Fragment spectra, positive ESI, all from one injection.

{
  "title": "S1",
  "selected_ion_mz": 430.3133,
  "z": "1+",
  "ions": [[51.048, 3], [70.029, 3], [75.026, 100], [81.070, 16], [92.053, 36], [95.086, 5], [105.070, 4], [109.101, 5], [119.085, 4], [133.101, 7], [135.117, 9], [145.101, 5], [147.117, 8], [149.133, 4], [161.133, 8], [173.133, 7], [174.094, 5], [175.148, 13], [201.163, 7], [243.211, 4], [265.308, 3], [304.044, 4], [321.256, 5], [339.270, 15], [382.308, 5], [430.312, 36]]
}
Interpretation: Best ion formula, uncertain: C27H44NOS+. Possibly formed in the source. (p = 0.78). It comes off at 5.3 min.
Peaks: 75.026 C3H7S+; 81.070 C6H9+; 92.053 C3H10NS+; 95.086 C7H11+; 105.070 C8H9+; 109.101 C8H13+; 119.085 C9H11+; 133.101 C10H13+; 135.117 C10H15+; 145.101 C11H13+; 147.117 C11H15+; 149.133 C11H17+; 161.133 C12H17+; 173.133 C13H17+; 174.094 C8H16NOS+; 175.148 C13H19+; 201.163 C15H21+; 430.312 C27H44NOS+ (precursor)

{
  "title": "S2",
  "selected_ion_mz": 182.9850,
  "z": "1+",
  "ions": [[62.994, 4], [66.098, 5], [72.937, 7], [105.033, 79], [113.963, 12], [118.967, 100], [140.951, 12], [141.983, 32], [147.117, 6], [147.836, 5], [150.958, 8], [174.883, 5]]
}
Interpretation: Likely inorganic or metal-containing ion. (p = 0.80). It comes off at 5.4 min.

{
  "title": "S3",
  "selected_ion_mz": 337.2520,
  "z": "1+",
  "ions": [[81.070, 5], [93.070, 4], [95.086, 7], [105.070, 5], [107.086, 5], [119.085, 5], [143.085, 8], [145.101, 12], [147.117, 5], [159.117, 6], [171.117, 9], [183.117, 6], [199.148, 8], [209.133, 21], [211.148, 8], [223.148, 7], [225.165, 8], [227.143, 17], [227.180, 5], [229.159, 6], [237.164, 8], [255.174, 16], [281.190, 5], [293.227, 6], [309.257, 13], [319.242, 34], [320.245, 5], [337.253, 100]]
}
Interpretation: Best ion formula, uncertain: C24H33O+. This scan alone may not settle the call. (p = 0.89). It comes off at 5.4 min.
Peaks: 81.070 C6H9+; 93.070 C7H9+; 95.086 C7H11+; 105.070 C8H9+; 107.086 C8H11+; 119.085 C9H11+; 143.085 C11H11+ (loss of C13H22O); 145.101 C11H13+ (loss of C13H20O); 147.117 C11H15+ (loss of C13H18O); 159.117 C12H15+ (loss of C12H18O); 171.117 C13H15+ (loss of C11H18O); 183.117 C14H15+ (loss of C10H18O); 199.148 C15H19+ (loss of C9H14O); 209.133 C16H17+ (loss of C8H16O); 211.148 C16H19+ (loss of C8H14O); 223.148 C17H19+ (loss of C7H14O); 225.165 C17H21+ (loss of C7H12O); 227.143 C16H19O+ (loss of C8H14); 227.180 C17H23+ (loss of C7H10O); 229.159 C16H21O+ (loss of C8H12); 237.164 C18H21+ (loss of C6H12O); 255.174 C18H23O+ (loss of C6H10); 281.190 C20H25O+ (loss of C4H8); 293.227 C22H29+ (loss of C2H4O); 309.257 C23H33+ (loss of CO); 319.242 C24H31+ (loss of H2O); 337.253 C24H33O+ (precursor)

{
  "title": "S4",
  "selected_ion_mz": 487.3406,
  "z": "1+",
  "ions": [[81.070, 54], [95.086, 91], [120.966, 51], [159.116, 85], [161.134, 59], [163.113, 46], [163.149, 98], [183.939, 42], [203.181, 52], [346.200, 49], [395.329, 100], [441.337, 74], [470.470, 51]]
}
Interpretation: Best ion formula, uncertain: C30H47O5+. (p = 0.87). It comes off at 5.4 min.
Candidates for C30H46O5 [M+H]+, with the chance of each: CC1(C)CCC2(C(=O)O)CCC3(C)C(=CCC4C5(C)CC(O)OCC(C)(C=O)C5CCC43C)C2C1, p=0.08; CC1(C)CCC2(C(=O)O)CCC3(C)C(=CCC4C(C)(CC=O)C(C(C)(C)C(=O)O)CCC43C)C2C1, p=0.04; Quinovic acid, CC1CCC2(C(=O)O)CCC3(C(=O)O)C(=CCC4C5(C)CCC(O)C(C)(C)C5CCC43C)C2C1C, p=0.03; something else, p=0.85
Peaks: 81.070 C6H9+; 95.086 C7H11+; 159.116 C12H15+; 163.149 C12H19+; 395.329 C28H43O+ (loss of C2H4O4); 441.337 C29H45O3+ (loss of CH2O2)

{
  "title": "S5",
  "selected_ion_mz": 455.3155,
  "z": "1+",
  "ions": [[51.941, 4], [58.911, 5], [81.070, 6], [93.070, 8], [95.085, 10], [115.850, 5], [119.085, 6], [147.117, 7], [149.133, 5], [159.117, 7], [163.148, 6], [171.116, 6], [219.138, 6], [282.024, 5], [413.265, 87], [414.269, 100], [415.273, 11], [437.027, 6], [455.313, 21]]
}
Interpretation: Best ion formula, uncertain: C27H44NaO4+. Much of the strong signal is not assigned to this ion. It comes off at 5.4 min.

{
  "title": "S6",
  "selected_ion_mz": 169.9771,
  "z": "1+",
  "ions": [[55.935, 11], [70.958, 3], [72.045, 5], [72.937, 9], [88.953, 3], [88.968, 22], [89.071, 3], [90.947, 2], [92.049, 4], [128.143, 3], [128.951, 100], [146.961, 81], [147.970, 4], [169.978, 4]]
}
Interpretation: Likely inorganic or metal-containing ion. (p = 0.80). It comes off at 5.4 min.

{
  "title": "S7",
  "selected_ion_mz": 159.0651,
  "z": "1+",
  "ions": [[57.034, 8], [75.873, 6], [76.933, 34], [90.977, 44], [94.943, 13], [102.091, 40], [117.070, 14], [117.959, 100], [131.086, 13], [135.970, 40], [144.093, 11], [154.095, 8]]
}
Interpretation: Likely inorganic or metal-containing ion. This scan alone may not settle the call. (p = 0.78). It comes off at 5.5 min.

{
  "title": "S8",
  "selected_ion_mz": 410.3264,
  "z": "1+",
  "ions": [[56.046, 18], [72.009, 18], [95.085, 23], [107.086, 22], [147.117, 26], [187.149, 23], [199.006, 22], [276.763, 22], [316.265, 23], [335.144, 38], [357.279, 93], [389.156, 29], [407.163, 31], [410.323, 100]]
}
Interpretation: Low-mass fragments fit 147.117 C11H15+, 107.086 C8H11+, 95.085 C7H11+. It comes off at 5.7 min.

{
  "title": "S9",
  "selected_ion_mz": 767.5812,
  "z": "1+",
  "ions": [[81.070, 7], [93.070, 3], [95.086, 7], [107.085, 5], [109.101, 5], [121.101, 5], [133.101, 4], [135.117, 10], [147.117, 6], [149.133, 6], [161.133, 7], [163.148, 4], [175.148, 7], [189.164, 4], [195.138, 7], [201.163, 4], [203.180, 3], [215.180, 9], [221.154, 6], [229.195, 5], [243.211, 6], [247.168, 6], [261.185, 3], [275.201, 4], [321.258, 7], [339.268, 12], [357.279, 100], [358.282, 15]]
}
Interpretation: Tentatively CC(CCC(=O)OC1CCC2(C)C(CCC3C2CC(O)C2(C)C(C(C)CCC(=O)O)CCC32)C1)C1CCC2C3CCC4CC(O)CCC4(C)C3CC(O)C12C or a related isomer (C48H78O7, [M+H]+). Likely class: Steroids and steroid derivatives. (p = 0.51). It comes off at 5.8 min.
Peaks: 81.070 C6H9+; 95.086 C7H11+; 107.085 C8H11+; 109.101 C8H13+; 121.101 C9H13+; 135.117 C10H15+; 147.117 C11H15+; 149.133 C11H17+; 161.133 C12H17+; 163.148 C12H19+; 175.148 C13H19+; 195.138 C12H19O2+; 215.180 C16H23+; 221.154 C14H21O2+; 229.195 C17H25+; 243.211 C18H27+; 247.168 C16H23O2+; 275.201 C18H27O2+; 321.258 C24H33+; 339.268 C24H35O+; 357.279 C24H37O2+

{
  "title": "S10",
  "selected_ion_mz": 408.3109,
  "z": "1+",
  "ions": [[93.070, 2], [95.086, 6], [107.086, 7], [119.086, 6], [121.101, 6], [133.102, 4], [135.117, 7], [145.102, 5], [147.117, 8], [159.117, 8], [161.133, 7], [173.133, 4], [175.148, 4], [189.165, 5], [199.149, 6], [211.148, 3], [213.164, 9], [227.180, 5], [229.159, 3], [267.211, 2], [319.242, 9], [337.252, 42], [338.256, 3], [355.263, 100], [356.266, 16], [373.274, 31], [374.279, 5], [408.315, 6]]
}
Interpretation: Tentatively 7alpha-hydroxy-3-oxo-5beta-cholan-24-oate, CC(CCC(=O)O)C1CCC2C3C(O)CC4CC(=O)CCC4(C)C3CCC12C or a related isomer (C24H38O4, [M+NH4]+). Likely class: Steroids and steroid derivatives. (p = 0.68). It comes off at 5.8 min.
Candidates for C24H38O4 [M+NH4]+, with the chance of each: Apocholic acid, CC(CCC(=O)O)C1CCC2=C3CCC4CC(O)CCC4(C)C3CC(O)C21C, p=0.30; 7alpha-hydroxy-3-oxo-5beta-cholan-24-oate, CC(CCC(=O)O)C1CCC2C3C(O)CC4CC(=O)CCC4(C)C3CCC12C, p=0.12; something else, p=0.58
Peaks: 95.086 C7H11+; 107.086 C8H11+; 119.086 C9H11+; 121.101 C9H13+; 133.102 C10H13+; 135.117 C10H15+; 145.102 C11H13+; 147.117 C11H15+; 159.117 C12H15+; 161.133 C12H17+; 173.133 C13H17+; 175.148 C13H19+; 189.165 C14H21+; 199.149 C15H19+; 213.164 C16H21+ (loss of C8H21NO4); 319.242 C24H31+ (loss of H11NO4); 337.252 C24H33O+ (loss of H9NO3); 355.263 C24H35O2+ (loss of 2 H2O + NH3); 373.274 C24H37O3+ (loss of H2O + NH3); 408.315 C24H42NO4+ (precursor)

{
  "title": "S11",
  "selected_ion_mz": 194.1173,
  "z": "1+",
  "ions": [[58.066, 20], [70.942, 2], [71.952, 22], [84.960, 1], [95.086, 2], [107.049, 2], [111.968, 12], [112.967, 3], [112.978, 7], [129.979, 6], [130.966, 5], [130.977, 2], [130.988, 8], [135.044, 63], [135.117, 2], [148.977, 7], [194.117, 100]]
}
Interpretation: Likely formula C11H16NO2 ([M]+, ion C11H16NO2+). (p = 0.80). It comes off at 5.8 min.
Candidates for C11H16NO2 [M]+, with the chance of each: (4-carboxyphenyl)methyl-trimethylazanium, C[N+](C)(C)Cc1ccc(C(=O)O)cc1, p=0.48; (3-carboxyphenyl)methyl-trimethylazanium, C[N+](C)(C)Cc1cccc(C(=O)O)c1, p=0.03; something else, p=0.49
Peaks: 58.066 C3H8N+ (loss of C8H8O2); 135.044 C8H7O2+ (loss of C3H9N); 194.117 C11H16NO2+ (precursor)

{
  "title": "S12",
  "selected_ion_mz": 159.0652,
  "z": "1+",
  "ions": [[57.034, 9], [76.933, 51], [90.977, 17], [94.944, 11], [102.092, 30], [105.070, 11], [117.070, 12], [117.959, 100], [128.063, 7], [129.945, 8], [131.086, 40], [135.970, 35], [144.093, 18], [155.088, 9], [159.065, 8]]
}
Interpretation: Likely inorganic or metal-containing ion. This scan alone may not settle the call. (p = 0.78). It comes off at 5.9 min.

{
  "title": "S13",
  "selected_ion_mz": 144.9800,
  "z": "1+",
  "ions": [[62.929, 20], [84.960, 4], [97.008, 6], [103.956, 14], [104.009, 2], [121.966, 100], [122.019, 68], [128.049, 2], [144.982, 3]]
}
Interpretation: Likely inorganic or metal-containing ion. (p = 0.80). It comes off at 5.9 min.

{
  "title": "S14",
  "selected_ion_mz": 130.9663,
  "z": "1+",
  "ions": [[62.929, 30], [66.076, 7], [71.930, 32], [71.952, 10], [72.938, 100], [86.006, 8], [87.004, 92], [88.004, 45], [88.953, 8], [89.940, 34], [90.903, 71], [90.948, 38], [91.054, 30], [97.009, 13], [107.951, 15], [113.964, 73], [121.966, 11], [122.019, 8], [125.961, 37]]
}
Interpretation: Likely inorganic or metal-containing ion. (p = 0.80). It comes off at 5.9 min.

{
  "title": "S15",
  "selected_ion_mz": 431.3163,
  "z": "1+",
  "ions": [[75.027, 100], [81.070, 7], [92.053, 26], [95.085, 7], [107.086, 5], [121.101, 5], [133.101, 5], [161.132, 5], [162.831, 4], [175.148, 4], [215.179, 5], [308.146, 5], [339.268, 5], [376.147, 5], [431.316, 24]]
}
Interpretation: Best ion formula, uncertain: C27H43O4+. This scan alone may not settle the call. Much of the strong signal is not assigned to this ion. It comes off at 5.9 min.

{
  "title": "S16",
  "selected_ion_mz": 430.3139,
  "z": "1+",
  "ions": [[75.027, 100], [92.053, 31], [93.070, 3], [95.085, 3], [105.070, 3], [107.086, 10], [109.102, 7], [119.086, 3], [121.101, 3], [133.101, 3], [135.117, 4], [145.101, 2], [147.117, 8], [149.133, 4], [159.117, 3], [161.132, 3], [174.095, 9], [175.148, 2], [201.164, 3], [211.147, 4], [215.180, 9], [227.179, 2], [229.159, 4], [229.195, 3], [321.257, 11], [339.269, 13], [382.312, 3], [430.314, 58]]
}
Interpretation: Likely formula C27H47NO3S ([M+H-2H2O]+, ion C27H44NOS+). (p = 0.81). It comes off at 5.9 min.
Candidates for C27H47NO3S [M+H-2H2O]+, with the chance of each: CSCCNC(=O)CCC(C)C1CCC2C3C(O)CC4CC(O)CCC4(C)C3CCC12C, p=0.24; CSCCNC(=O)CCC(C)C1CCC2C3CC(O)C4CC(O)CCC4(C)C3CCC12C (in silico), p=0.11; CSCCNC(=O)CCC(C)C1CCC2C3CCC4CC(O)CCC4(C)C3CC(O)C12C, p=0.04; something else, p=0.61
Peaks: 75.027 C3H7S+; 92.053 C3H10NS+; 107.086 C8H11+; 109.102 C8H13+; 147.117 C11H15+; 174.095 C8H16NOS+; 215.180 C16H23+; 229.159 C16H21O+; 321.257 C24H33+ (loss of C3H11NOS); 339.269 C24H35O+ (loss of C3H9NS); 430.314 C27H44NOS+ (precursor)

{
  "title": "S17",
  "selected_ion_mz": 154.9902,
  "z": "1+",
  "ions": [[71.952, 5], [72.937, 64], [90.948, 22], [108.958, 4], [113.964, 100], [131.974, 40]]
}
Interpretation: Likely inorganic or metal-containing ion. (p = 0.80). It comes off at 6.0 min.

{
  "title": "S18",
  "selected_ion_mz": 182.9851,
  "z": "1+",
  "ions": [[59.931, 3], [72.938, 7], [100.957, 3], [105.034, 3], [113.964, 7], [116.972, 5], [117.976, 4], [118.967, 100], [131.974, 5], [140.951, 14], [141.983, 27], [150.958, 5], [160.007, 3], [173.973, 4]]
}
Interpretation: Likely inorganic or metal-containing ion. (p = 0.80). It comes off at 6.0 min.

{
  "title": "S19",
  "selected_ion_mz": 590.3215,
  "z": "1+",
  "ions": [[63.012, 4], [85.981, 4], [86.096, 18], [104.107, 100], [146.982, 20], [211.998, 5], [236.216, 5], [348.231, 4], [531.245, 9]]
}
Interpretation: Tentatively the lipid LPC 22:6 (C30H50NO7P, [M+Na]+). (p = 0.60). It comes off at 6.1 min.
Peaks: 86.096 C5H12N+; 104.107 C5H14NO+; 146.982 C2H5NaO4P+

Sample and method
Species: Rattus norvegicus
Acquired on: Q Exactive
Preparation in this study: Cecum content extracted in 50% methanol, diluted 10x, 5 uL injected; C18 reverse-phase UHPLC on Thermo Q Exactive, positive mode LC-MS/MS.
Sample: method: C18 reverse phase, positive mode, Q Exactive; material: cecum; setting: site MI; extract: 50% MeOH
Project: CMI - SEED - Cecum Metabolomics
